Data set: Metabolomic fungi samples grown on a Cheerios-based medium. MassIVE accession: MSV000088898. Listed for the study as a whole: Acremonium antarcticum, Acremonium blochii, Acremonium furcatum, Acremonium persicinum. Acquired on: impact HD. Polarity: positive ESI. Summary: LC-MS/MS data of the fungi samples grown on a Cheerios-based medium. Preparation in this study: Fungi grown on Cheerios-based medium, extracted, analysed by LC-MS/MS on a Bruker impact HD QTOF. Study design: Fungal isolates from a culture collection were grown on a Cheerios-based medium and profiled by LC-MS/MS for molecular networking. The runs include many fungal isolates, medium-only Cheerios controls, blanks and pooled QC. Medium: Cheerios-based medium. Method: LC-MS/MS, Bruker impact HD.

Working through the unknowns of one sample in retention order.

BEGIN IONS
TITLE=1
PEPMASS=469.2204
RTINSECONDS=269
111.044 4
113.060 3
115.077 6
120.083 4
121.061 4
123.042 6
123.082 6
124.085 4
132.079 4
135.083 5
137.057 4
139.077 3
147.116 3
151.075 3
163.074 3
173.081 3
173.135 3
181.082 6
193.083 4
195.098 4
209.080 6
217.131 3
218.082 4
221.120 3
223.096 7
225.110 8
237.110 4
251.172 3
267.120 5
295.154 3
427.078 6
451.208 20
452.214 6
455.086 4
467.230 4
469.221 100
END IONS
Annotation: Ion formula probably C25H34NaO7+.
Peak formulas, by exact mass: m/z 111.044 C6H7O2+; m/z 113.060 C6H9O2+; m/z 139.077 C8H11O2+; m/z 151.075 C9H11O2+; m/z 163.074 C8H12NaO2+; m/z 173.081 C8H13O4+; m/z 193.083 C9H14NaO3+; m/z 195.098 C9H16NaO3+; m/z 225.110 C10H18NaO4+; m/z 237.110 C11H18NaO4+; m/z 267.120 C12H20NaO5+; m/z 451.208 C25H32NaO6+ (H2O lost); m/z 469.221 C25H34NaO7+ (precursor)

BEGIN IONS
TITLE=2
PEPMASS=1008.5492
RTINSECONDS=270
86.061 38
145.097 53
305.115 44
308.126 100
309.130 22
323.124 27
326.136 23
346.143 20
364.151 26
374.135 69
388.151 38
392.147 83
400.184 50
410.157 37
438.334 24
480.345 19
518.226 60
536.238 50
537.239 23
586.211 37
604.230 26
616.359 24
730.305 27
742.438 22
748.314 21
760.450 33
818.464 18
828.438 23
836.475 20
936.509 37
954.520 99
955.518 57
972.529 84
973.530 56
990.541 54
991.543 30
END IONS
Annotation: [M+H]+ of C48H77N7O16; a weak lead is Mulundocandin, CCC(C)CCCCCCCCCCC(=O)NC1CC(O)C(O)NC(=O)C2C(O)C(C)CN2C(=O)C(CO)NC(=O)C(C(O)C(O)c2ccc(O)cc2)NC(=O)C2CC(O)CN2C(=O)C(C(C)O)NC1=O or something close to it.
Structure candidates for C48H77N7O16 [M+H]+, most likely first: Mulundocandin, CCC(C)CCCCCCCCCCC(=O)NC1CC(O)C(O)NC(=O)C2C(O)C(C)CN2C(=O)C(CO)NC(=O)C(C(O)C(O)c2ccc(O)cc2)NC(=O)C2CC(O)CN2C(=O)C(C(C)O)NC1=O, p=0.41; CCCCCCCCCC(C(=O)NC1CC(O)C(O)NC(=O)C2C(O)C(C)CN2C(=O)C(CO)NC(=O)C(C(O)C(O)c2ccc(O)cc2)NC(=O)C2CC(O)CN2C(=O)C(C(C)O)NC1=O)C(C)CC, p=0.05; none of these, p=0.54
Peak formulas, by exact mass: m/z 86.061 C4H8NO+; m/z 145.097 C6H13N2O2+; m/z 954.520 C48H72N7O13+ (3 H2O lost); m/z 955.518 C45H75N6O16+ (C3H3N lost); m/z 972.529 C48H74N7O14+ (2 H2O lost); m/z 990.541 C48H76N7O15+ (H2O lost)

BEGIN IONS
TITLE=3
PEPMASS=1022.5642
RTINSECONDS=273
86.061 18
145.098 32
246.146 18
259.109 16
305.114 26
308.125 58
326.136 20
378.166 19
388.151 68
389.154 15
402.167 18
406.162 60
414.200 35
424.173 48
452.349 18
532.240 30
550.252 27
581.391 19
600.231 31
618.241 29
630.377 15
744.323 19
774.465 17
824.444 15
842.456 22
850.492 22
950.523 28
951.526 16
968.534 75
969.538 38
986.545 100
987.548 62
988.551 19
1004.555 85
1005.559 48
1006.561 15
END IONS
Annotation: [M+H]+ of C49H79N7O16; a weak lead is CCC(C)CCCCCCCCCCC(=O)NC1CC(O)C(O)NC(=O)C2C(O)C(C)CN2C(=O)C(C(C)O)NC(=O)C(C(O)C(O)c2ccc(O)cc2)NC(=O)C2CC(O)CN2C(=O)C(C(C)O)NC1=O or something close to it. Likely class: Carboxylic acids and derivatives.
Structure candidates for C49H79N7O16 [M+H]+, most likely first: CCC(C)CCCCCCCCCCC(=O)NC1CC(O)C(O)NC(=O)C2C(O)C(C)CN2C(=O)C(C(C)O)NC(=O)C(C(O)C(O)c2ccc(O)cc2)NC(=O)C2CC(O)CN2C(=O)C(C(C)O)NC1=O, p=0.38; none of these, p=0.62
Peak formulas, by exact mass: m/z 86.061 C4H8NO+; m/z 145.098 C6H13N2O2+; m/z 259.109 C14H15N2O3+; m/z 968.534 C49H74N7O13+ (3 H2O lost); m/z 969.538 C46H77N6O16+ (C3H3N lost); m/z 986.545 C49H76N7O14+ (2 H2O lost); m/z 1004.555 C49H78N7O15+ (H2O lost)

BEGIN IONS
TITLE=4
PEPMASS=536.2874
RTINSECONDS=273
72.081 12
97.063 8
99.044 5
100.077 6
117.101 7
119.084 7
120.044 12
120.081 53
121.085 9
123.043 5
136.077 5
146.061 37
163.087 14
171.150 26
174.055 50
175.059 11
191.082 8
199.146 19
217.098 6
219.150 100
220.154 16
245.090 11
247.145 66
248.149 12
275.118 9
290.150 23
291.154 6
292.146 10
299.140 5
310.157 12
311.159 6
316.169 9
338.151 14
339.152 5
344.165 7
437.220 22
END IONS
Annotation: Likely formula C29H37N5O5 ([M+H]+, ion C29H38N5O5+).
Peak formulas, by exact mass: m/z 72.081 C4H10N+; m/z 99.044 C5H7O2+; m/z 100.077 C5H10NO+; m/z 120.081 C8H10N+; m/z 146.061 C9H8NO+; m/z 163.087 C9H11N2O+; m/z 171.150 C9H19N2O+; m/z 174.055 C10H8NO2+; m/z 191.082 C10H11N2O2+; m/z 199.146 C10H19N2O2+; m/z 217.098 C12H13N2O2+; m/z 219.150 C13H19N2O+; m/z 245.090 C8H13N4O5+; m/z 247.145 C14H19N2O2+; m/z 275.118 C18H15N2O+; m/z 290.150 C15H20N3O3+; m/z 292.146 C18H18N3O+; m/z 299.140 C17H19N2O3+; m/z 310.157 C18H20N3O2+; m/z 316.169 C22H22NO+; m/z 338.151 C19H20N3O3+; m/z 344.165 C23H22NO2+; m/z 437.220 C24H29N4O4+ (C5H9NO lost)

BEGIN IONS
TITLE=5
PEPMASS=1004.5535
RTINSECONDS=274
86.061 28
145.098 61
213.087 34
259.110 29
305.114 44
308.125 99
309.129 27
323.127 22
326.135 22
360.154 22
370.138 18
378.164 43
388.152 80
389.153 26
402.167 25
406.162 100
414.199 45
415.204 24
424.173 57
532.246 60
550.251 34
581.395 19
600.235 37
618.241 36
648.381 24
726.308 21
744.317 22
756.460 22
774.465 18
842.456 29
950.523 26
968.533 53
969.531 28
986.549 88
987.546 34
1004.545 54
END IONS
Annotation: Neutral losses: H2O to 986.549, 2 H2O to 968.533, 3 H2O to 950.523. Small ions: 86.061 C4H8NO+. No confident formula. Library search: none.

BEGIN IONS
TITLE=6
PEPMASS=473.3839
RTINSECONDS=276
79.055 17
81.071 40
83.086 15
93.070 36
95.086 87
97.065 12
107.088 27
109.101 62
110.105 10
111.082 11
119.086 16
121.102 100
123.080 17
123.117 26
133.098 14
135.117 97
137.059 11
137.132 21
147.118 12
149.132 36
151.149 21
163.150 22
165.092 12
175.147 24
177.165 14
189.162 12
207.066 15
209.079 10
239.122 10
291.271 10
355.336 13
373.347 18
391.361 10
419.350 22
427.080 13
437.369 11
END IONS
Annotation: Candidate ion formulas, none certain: C27H53O6+ (91% of fragment height). Top candidate: [M+H]+ of C27H52O6. Under C27H53O6+: peaks explained: 419.350 C27H47O3+, 373.347 C26H45O+, 355.336 C26H43+, 177.165 C13H21+, 175.147 C13H19+, 165.092 C10H13O2+, 151.149 C11H19+, 149.132 C11H17+, 147.118 C11H15+, 137.132 C10H17+, 135.117 C10H15+, 123.117 C9H15+, 121.102 C9H13+, 119.086 C9H11+, 111.082 C7H11O+, 109.101 C8H13+, 97.065 C6H9O+, 95.086 C7H11+, 93.070 C7H9+, 83.086 C6H11+, 81.071 C6H9+, 79.055 C6H7+. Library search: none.

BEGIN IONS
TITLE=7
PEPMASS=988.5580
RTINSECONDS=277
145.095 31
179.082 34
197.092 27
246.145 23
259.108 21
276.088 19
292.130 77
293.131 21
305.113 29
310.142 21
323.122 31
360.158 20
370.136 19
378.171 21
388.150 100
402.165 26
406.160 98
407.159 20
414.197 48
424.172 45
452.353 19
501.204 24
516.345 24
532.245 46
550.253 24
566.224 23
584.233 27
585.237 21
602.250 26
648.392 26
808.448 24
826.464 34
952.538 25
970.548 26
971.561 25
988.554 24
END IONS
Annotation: Neutral losses: H2O to 970.548, 2 H2O to 952.538. No confident formula. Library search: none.

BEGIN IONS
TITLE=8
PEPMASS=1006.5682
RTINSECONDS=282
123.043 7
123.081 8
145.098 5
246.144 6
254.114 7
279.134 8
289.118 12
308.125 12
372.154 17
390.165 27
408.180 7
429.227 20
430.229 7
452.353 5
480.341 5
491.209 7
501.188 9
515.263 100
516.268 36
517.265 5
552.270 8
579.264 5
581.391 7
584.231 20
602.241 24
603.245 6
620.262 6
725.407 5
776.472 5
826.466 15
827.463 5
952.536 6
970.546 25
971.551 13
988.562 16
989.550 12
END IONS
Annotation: Neutral losses: NH3 to 989.550, H2O to 988.562, 2 H2O to 970.546. No confident formula. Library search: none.
